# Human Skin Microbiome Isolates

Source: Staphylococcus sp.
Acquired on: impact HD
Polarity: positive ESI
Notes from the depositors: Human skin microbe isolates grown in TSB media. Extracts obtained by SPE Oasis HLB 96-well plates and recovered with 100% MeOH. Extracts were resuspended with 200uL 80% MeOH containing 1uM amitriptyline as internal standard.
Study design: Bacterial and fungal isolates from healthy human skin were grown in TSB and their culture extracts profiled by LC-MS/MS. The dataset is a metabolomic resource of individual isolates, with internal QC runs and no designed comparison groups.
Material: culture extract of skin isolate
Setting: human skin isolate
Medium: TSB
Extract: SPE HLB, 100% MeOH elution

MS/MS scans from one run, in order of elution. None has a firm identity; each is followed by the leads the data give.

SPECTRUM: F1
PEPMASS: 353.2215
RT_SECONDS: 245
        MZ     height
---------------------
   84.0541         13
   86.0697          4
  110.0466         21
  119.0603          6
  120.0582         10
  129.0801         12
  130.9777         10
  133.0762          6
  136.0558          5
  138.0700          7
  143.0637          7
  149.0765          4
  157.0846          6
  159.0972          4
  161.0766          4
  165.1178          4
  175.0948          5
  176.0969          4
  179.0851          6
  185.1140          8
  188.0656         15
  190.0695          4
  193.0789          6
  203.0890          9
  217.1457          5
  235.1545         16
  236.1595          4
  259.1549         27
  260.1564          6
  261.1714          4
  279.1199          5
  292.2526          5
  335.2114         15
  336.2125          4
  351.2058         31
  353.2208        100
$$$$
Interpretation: Losses from the precursor: H2O to 335.2114. Fragments with one fitting formula: 133.0762 C8H9N2+, 119.0603 C7H7N2+.

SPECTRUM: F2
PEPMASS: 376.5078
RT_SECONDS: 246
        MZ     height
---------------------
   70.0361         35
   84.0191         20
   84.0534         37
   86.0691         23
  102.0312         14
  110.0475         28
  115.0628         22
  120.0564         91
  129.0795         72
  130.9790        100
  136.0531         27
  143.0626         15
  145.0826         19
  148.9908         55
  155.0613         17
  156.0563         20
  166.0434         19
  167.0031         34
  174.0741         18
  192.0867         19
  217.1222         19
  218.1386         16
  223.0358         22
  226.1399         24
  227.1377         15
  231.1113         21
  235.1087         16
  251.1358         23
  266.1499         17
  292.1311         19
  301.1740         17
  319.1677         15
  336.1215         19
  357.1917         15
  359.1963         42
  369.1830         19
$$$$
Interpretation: Reads as inorganic or metal-containing ion. A better scan would help confirm this.

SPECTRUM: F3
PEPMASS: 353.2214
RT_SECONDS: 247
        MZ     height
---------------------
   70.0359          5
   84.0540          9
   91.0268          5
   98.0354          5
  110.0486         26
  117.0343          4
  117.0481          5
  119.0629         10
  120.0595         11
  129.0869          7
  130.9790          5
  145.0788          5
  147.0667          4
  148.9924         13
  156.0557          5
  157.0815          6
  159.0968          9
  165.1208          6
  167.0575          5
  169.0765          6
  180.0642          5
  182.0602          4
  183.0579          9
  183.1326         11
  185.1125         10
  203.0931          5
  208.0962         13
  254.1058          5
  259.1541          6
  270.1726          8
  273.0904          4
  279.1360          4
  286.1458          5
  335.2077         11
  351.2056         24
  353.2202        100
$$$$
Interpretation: Fragments with one fitting formula: 169.0765 C11H9N2+, 147.0667 C7H7N4+.

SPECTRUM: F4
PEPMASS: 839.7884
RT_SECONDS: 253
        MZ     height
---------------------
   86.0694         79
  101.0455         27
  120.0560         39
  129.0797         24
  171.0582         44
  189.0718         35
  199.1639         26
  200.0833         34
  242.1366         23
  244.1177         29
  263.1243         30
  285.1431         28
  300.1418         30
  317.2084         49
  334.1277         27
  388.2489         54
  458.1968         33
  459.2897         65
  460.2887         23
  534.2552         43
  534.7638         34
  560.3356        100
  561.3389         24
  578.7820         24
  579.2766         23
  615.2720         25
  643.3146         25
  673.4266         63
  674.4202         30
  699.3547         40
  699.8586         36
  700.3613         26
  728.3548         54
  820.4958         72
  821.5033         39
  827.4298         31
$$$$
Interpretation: Unassigned.

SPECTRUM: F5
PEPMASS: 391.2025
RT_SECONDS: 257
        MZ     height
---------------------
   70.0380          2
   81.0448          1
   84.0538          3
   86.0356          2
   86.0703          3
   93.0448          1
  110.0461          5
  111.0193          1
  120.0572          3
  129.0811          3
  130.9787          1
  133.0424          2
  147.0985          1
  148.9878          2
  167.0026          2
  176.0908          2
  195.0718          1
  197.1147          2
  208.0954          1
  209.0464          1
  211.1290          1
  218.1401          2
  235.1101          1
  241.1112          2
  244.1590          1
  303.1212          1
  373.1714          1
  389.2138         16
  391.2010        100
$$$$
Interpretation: Fragments with one fitting formula: 111.0193 C4H3N2O2+, 93.0448 C5H5N2+, 81.0448 C4H5N2+.

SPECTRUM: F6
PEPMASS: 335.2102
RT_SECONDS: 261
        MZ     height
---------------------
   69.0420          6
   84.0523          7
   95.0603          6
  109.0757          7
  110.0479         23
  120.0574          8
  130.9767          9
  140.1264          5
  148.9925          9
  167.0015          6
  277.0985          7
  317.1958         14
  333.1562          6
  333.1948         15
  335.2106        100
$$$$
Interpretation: Fragments with one fitting formula: 109.0757 C6H9N2+, 95.0603 C5H7N2+.

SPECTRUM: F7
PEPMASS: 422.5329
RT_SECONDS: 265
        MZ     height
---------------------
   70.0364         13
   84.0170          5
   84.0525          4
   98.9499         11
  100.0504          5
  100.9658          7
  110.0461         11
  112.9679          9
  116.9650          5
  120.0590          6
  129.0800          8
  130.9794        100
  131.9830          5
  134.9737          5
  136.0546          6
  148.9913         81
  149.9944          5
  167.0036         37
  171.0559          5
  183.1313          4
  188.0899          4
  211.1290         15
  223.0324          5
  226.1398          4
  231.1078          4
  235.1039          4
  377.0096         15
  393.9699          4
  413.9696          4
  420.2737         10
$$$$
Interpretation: Reads as inorganic or metal-containing ion.

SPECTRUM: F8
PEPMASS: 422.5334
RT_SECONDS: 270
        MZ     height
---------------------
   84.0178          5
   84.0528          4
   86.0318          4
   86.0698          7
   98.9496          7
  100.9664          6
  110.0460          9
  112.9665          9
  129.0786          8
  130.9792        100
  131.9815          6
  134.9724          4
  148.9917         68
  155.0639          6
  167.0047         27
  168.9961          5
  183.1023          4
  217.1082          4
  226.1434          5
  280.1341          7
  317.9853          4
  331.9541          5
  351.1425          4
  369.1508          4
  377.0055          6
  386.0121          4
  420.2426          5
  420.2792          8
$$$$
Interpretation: Reads as inorganic or metal-containing ion. A better scan would help confirm this.

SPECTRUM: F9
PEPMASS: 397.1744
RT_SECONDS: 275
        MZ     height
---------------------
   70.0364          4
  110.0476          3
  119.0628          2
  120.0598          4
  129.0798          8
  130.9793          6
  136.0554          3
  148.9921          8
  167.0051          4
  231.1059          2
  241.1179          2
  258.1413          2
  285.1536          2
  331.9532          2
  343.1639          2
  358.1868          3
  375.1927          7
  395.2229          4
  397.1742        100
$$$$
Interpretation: Ion formula probably C20H26N2NaO5+. A better scan would help confirm this.

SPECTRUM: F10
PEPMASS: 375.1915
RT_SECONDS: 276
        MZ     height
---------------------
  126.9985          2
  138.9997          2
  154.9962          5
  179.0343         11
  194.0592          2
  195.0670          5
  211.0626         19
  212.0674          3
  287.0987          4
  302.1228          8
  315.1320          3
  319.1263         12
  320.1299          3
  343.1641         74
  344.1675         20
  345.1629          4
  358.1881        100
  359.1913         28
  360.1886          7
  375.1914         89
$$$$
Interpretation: Ion formula probably C20H27N2O5+. Another ion of the same compound would help confirm this.
Peak formulas, by exact mass: 179.0343 = C9H7O4+ | 211.0626 = C13H9NO2+• | 343.1641 = C19H23N2O4+ | 358.1881 = C20H26N2O4+• | 375.1914 = C20H27N2O5+ precursor

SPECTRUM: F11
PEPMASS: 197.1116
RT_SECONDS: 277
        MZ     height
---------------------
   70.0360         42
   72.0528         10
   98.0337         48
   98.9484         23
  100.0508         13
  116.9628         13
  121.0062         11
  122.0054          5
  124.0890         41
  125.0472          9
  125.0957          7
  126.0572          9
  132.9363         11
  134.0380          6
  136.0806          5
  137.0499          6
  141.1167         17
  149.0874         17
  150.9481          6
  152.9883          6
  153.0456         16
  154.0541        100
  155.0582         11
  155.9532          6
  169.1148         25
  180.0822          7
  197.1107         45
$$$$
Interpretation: Fragments with one fitting formula: 100.0508 C3H6N3O+.

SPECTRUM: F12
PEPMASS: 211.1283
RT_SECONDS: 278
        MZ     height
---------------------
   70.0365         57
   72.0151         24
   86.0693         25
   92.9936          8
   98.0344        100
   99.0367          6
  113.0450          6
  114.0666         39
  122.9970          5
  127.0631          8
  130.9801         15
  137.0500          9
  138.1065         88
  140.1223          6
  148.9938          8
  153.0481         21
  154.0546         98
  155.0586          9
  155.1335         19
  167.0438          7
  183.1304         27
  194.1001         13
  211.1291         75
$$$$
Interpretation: Fragments with one fitting formula: 114.0666 C4H8N3O+, 98.0344 C3H4N3O+.

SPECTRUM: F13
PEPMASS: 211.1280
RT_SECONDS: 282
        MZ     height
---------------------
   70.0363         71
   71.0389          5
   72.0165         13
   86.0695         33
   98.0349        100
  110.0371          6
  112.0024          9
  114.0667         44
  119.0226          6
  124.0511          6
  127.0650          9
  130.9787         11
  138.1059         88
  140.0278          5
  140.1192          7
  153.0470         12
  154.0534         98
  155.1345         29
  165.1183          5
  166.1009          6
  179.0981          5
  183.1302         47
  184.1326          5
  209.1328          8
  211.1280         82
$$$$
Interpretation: Fragments with one fitting formula: 114.0667 C4H8N3O+.

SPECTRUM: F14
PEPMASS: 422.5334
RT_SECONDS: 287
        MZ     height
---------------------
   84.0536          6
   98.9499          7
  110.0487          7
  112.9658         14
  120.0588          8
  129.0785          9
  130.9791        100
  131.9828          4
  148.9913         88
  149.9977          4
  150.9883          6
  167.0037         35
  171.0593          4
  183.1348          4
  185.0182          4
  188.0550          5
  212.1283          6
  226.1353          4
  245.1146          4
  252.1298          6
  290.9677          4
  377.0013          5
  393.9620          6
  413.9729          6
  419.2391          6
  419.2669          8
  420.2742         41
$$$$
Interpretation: Reads as inorganic or metal-containing ion.

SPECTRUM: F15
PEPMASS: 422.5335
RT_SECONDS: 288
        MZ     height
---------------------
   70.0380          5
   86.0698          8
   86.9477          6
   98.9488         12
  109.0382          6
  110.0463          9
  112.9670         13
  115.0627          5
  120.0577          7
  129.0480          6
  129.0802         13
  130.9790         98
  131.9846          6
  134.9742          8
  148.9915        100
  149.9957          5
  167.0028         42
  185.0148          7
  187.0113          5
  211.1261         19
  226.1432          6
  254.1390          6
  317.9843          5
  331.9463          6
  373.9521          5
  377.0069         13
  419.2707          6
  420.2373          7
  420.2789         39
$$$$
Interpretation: Reads as inorganic or metal-containing ion.

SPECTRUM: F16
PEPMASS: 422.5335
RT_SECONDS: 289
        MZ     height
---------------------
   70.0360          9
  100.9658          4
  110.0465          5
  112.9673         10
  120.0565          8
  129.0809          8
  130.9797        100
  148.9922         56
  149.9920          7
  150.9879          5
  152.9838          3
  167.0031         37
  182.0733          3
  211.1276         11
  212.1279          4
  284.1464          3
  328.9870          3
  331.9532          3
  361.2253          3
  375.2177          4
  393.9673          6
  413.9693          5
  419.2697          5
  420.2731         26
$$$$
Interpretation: Reads as inorganic or metal-containing ion.
